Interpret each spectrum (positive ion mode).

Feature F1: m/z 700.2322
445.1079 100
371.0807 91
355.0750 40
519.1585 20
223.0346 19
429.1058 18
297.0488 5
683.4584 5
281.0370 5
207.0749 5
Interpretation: Reads as siloxane background ion. A better scan would help confirm this. RT = 1102 s

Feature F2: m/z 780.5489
597.4846 100
146.9816 93 C2H5NaO4P+
575.5031 52
721.4771 29 C39H71NaO8P+ (C3H9N lost)
780.5508 10 C42H80NNaO8P+ precursor
465.2371 6 C23H39NaO6P+
Interpretation: Ion C42H80NNaO8P+, likely [M+Na]+ of C42H80NO8P; structure open. RT = 1137 s

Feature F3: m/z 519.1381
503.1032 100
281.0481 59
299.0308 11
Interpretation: Reads as siloxane background ion. A better scan would help confirm this. RT = 1124 s

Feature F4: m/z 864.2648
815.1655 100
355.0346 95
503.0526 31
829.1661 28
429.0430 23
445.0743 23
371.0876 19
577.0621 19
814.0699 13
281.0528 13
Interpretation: Reads as siloxane background ion. A better scan would help confirm this. RT = 1130 s

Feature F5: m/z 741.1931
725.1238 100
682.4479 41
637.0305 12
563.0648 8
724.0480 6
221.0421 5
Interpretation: Reads as siloxane background ion. A better scan would help confirm this. RT = 1088 s

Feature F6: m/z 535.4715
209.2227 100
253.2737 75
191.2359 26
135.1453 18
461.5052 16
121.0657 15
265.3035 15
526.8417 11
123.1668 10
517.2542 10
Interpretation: Composition C34H63O4+; not identified further. A better scan would help confirm this. RT = 1082 s

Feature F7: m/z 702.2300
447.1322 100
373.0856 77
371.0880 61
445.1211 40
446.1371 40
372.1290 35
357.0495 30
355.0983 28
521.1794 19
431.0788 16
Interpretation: Reads as siloxane background ion. A better scan would help confirm this. RT = 1093 s

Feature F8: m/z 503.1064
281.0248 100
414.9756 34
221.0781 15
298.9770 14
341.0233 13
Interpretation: Reads as siloxane background ion. A better scan would help confirm this. RT = 1122 s

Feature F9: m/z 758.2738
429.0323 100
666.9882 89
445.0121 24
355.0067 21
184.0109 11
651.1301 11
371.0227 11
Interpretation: Reads as siloxane background ion. A better scan would help confirm this. RT = 1108 s

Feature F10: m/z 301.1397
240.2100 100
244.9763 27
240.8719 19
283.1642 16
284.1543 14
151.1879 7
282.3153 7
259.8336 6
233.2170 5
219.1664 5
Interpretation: Composition C16H22NaO4+; not identified further. This ion alone may not settle the call. RT = 1100 s

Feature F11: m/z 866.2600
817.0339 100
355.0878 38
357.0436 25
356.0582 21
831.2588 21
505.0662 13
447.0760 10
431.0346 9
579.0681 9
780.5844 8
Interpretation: Reads as siloxane background ion. A better scan would help confirm this. RT = 1131 s

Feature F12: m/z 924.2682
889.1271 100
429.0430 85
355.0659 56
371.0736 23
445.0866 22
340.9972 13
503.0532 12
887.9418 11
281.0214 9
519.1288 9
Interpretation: Reads as siloxane background ion. A better scan would help confirm this. RT = 1050 s

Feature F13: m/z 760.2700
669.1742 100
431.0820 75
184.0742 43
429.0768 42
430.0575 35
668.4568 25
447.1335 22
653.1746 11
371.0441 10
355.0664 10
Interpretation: Reads as siloxane background ion. A better scan would help confirm this. RT = 1111 s

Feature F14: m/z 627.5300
341.3049 100 C21H41O3+
627.5342 77 C41H71O4+ precursor
203.1794 20 C15H23+
95.0852 18 C7H11+
119.0855 16 C9H11+
109.1010 12 C8H13+
133.1011 11 C10H13+
91.0539 11 C7H7+
105.0696 11 C8H9+
395.3153 9 C24H43O4+
Interpretation: Ion formula probably C41H71O4+. A better scan would help confirm this. RT = 1038 s

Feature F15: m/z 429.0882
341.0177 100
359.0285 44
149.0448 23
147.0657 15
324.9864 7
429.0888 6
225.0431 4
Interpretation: Reads as siloxane background ion. RT = 1055 s

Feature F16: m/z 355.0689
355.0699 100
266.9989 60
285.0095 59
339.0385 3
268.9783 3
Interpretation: Reads as siloxane background ion. RT = 1133 s

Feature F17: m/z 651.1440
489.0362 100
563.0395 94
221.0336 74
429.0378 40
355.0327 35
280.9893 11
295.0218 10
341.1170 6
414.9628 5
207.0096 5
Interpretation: Reads as siloxane background ion. A better scan would help confirm this. RT = 1046 s

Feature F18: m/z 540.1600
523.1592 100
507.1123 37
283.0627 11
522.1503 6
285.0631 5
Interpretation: Ranked ion formulas (unconfirmed): C30H26N3O5S+ (score 0.09, explains 95%). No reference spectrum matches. RT = 1120 s

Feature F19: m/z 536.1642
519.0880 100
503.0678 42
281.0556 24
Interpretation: Reads as siloxane background ion. A better scan would help confirm this. RT = 1115 s

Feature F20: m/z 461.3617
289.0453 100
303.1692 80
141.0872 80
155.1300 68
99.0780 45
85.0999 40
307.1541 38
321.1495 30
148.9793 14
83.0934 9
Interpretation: Composition C29H49O4+; not identified further. A better scan would help confirm this. Much of the strong signal is not assigned to this ion. RT = 1070 s

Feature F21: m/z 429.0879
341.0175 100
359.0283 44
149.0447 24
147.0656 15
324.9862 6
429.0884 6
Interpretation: Reads as siloxane background ion. RT = 1031 s

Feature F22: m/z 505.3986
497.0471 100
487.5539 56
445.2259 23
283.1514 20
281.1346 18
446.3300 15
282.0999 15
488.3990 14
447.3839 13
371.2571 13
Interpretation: Ion formula probably C30H53N2O4+. A better scan would help confirm this. Much of the strong signal is not assigned to this ion. RT = 1098 s

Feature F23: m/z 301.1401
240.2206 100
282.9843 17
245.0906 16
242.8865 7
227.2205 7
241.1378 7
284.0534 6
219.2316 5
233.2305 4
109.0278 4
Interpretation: Composition C16H22NaO4+; not identified further. This ion alone may not settle the call. RT = 1080 s

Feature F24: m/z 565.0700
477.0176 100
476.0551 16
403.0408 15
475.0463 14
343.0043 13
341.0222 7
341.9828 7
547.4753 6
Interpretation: Reads as siloxane background ion. A better scan would help confirm this. RT = 1046 s

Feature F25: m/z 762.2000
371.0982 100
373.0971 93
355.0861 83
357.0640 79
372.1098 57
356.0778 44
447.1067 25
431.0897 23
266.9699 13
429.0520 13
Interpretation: Reads as siloxane background ion. A better scan would help confirm this. RT = 1079 s

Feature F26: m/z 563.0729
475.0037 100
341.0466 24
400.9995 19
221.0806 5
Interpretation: Reads as siloxane background ion. A better scan would help confirm this. RT = 1043 s

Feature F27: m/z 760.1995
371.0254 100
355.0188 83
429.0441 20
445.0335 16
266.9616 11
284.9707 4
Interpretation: Reads as siloxane background ion. A better scan would help confirm this. RT = 1078 s

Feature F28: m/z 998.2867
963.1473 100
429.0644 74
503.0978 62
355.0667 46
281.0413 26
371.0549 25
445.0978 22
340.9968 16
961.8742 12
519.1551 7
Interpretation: Reads as siloxane background ion. A better scan would help confirm this. RT = 1143 s

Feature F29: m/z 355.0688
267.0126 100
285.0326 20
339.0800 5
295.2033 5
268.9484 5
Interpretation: Reads as siloxane background ion. A better scan would help confirm this. RT = 1062 s

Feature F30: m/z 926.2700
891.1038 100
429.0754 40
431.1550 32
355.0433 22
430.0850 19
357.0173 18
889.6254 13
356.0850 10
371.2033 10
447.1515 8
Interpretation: Reads as siloxane background ion. A better scan would help confirm this. RT = 1060 s

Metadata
Species: Homo sapiens
Instrument: LTQ Velos ETD
Sample metadata: material: cerebrospinal fluid; method: LC-MS/MS lipidomics, positive mode; clinical group: reference population, no known metabolic disease
Study: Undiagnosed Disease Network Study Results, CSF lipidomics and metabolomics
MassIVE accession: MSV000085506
